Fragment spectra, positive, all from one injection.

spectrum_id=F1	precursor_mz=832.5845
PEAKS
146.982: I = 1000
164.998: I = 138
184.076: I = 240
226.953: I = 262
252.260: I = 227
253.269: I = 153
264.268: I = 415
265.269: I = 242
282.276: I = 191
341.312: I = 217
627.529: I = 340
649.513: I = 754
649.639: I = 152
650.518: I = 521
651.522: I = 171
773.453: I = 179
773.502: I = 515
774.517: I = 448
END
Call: A weak lead: PC O-38:5;O, C46H84NO8P, [M+Na]+. Estimated probability 0.56. It comes off at 11.0 min.
Peaks: 146.982: C2H5NaO4P+; 184.076: C12H10NO+; 774.517: C43H76NaO8P+•

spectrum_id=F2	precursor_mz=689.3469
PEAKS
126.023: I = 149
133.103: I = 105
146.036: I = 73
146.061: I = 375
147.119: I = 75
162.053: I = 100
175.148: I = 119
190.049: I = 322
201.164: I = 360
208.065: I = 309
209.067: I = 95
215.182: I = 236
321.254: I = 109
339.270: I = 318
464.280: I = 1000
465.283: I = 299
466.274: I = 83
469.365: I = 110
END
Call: Small ions: 147.119 C11H15+. No formula scored well. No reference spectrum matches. It comes off at 5.2 min.

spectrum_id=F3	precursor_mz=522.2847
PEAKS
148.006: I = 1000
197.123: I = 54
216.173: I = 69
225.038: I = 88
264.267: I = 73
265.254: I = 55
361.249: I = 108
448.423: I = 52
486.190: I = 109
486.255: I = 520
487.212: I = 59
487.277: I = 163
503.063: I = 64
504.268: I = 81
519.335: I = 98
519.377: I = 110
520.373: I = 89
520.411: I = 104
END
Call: C26H45NNaO6S+; most likely C26H45NO6S as [M+Na]+. No structure assigned. Estimated probability 0.81. It comes off at 8.8 min.
Ranked candidates for C26H45NO6S [M+Na]+: Taurodeoxycholic acid, CC(CCC(=O)NCCS(=O)(=O)O)C1CCC2C3CCC4CC(O)CCC4(C)C3CC(O)C12C: 0.13; CC(CCC(=O)NCCS(=O)(=O)O)C1CCC2C1C(C)CC1C2C(O)CC2CC(O)CCC21C: 0.04; something else: 0.83
Peaks: 148.006: C4H6NO3S+; 216.173: C13H23NNa+; 264.267: C16H35NNa+; 265.254: C18H33O+

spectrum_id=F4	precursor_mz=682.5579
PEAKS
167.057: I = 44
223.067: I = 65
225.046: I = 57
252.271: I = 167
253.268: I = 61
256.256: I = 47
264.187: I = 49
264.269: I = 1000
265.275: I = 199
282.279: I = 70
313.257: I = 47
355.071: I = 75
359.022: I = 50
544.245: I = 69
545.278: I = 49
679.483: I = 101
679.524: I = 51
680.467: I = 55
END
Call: A weak lead: HexCer 34:1;O2, C40H77NO8, [M+H-H2O]+. Estimated probability 0.53. It comes off at 8.6 min.
Peaks: 252.271: C17H34N+; 264.269: C18H34N+; 282.279: C18H36NO+

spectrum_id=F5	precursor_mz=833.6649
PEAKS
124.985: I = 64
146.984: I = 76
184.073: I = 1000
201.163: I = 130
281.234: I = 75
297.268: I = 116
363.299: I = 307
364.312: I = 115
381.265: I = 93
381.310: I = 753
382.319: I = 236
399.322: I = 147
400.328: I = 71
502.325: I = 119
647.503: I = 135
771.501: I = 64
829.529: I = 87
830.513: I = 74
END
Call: No formula scored well. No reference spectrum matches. It comes off at 6.8 min.

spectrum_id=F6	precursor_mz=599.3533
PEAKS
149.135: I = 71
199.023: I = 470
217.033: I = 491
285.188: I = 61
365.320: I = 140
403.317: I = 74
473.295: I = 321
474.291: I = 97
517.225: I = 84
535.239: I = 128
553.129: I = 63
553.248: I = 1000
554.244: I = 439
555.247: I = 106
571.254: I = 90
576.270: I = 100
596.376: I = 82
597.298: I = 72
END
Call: Tentative composition C33H52NaO8+. Some main peaks are unassigned, so the spectrum may be mixed. It comes off at 6.3 min.

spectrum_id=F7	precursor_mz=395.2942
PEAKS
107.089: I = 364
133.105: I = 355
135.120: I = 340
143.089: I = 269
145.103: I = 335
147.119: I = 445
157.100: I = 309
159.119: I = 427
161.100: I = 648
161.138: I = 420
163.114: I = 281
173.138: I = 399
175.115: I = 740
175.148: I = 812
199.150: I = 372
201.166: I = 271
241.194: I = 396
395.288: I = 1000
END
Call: No formula scored well. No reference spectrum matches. It comes off at 7.4 min.

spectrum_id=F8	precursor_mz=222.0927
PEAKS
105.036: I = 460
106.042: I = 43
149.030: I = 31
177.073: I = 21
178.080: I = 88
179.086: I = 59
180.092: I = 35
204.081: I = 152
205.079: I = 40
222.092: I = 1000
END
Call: C15H12NO+; most likely C15H11NO as [M+H]+. No structure assigned. It comes off at 5.8 min.

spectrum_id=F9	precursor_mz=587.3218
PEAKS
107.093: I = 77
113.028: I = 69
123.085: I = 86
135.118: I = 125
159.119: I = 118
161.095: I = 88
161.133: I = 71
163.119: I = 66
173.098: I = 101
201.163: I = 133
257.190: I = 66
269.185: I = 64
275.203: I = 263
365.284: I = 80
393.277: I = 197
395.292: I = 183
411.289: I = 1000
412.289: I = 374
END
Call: Small ions: 161.133 C12H17+, 135.118 C10H15+. No formula scored well. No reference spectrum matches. It comes off at 5.8 min.

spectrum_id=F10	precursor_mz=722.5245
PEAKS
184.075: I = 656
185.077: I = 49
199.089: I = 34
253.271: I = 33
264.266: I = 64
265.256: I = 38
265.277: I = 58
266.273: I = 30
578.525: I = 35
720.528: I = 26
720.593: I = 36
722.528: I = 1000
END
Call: A weak lead: SM 36:6;O2, C41H73N2O6P, [M+H]+. The selected precursor is its M+1 isotope peak. Estimated probability 0.54. It comes off at 8.4 min.

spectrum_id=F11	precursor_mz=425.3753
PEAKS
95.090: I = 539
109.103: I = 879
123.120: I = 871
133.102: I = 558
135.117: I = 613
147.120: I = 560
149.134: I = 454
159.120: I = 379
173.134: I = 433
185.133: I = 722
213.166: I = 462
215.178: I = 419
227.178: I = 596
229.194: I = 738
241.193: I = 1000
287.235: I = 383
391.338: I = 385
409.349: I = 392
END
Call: The ion is C30H49O+. This scan alone may not settle the call. It comes off at 7.8 min.

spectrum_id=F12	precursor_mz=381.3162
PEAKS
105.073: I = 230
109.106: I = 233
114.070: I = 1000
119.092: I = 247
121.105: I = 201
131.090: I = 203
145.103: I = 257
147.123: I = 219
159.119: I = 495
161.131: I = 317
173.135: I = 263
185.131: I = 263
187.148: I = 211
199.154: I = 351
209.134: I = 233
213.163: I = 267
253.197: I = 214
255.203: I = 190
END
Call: Small ions: 147.123 C5H15N4O+, 145.103 C11H13+. No formula scored well. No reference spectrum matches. It comes off at 6.3 min.

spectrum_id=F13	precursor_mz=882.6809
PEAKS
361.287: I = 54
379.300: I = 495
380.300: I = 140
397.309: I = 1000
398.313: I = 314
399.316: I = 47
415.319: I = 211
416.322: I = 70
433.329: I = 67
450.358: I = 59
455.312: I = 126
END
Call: C54H92NO8+; most likely C27H44O4 as [2M+NH4]+. No structure assigned. Class: Steroids and steroid derivatives. Another ion of the same compound would help confirm this. Estimated probability 0.79. It comes off at 6.0 min.
Peaks: 379.300: C27H39O+; 380.300: C19H42NO6+; 397.309: C27H41O2+; 415.319: C27H43O3+; 450.358: C27H48NO4+

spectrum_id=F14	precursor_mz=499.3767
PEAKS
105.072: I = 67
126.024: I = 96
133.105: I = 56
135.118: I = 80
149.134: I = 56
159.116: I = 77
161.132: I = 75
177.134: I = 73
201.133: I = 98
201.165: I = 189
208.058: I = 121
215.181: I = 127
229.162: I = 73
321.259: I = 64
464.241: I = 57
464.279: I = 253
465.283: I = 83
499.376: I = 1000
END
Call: Small ions: 149.134 C11H17+, 135.118 C10H15+. No formula scored well. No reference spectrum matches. It comes off at 7.0 min.

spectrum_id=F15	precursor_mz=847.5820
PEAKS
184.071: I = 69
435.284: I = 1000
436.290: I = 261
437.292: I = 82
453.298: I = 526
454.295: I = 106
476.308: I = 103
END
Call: The ion is C54H80NaO6+. It comes off at 7.0 min.

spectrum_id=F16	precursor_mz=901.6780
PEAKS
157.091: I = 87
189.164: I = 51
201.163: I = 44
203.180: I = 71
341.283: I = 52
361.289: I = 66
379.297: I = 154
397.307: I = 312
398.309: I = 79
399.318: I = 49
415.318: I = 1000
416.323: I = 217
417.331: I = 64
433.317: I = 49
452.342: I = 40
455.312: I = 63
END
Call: Tentative composition C54H93O10+. This scan alone may not settle the call. It comes off at 5.6 min.

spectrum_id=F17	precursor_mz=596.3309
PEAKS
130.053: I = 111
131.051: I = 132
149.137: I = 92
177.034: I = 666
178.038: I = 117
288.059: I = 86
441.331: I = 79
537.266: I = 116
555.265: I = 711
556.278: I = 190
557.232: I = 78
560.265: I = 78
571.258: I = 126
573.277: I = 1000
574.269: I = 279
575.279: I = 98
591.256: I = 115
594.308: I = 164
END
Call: Tentative composition C30H50N3O7S+. This scan alone may not settle the call. Some main peaks are unassigned, so the spectrum may be mixed. It comes off at 5.4 min.

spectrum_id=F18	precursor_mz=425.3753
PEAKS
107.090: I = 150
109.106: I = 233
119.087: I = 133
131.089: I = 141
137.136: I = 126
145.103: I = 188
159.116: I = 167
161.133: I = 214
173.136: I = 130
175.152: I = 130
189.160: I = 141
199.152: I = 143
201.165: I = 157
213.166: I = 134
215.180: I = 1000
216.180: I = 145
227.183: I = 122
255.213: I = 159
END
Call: Tentative composition C30H49O+. This scan alone may not settle the call. Some main peaks are unassigned, so the spectrum may be mixed. It comes off at 6.9 min.

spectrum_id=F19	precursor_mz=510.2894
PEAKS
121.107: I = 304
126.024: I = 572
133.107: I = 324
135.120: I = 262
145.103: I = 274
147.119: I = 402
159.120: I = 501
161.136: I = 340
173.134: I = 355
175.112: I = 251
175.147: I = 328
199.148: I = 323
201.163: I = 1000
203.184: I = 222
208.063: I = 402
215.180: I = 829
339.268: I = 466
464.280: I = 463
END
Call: Small ions: 173.134 C13H17+. No formula scored well. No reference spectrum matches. It comes off at 5.2 min.

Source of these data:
Source given for the study: animalia
MS platform: maXis
Preparation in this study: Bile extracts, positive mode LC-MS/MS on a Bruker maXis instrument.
Material: bile
Method: positive mode LC-MS/MS, maXis
Dataset: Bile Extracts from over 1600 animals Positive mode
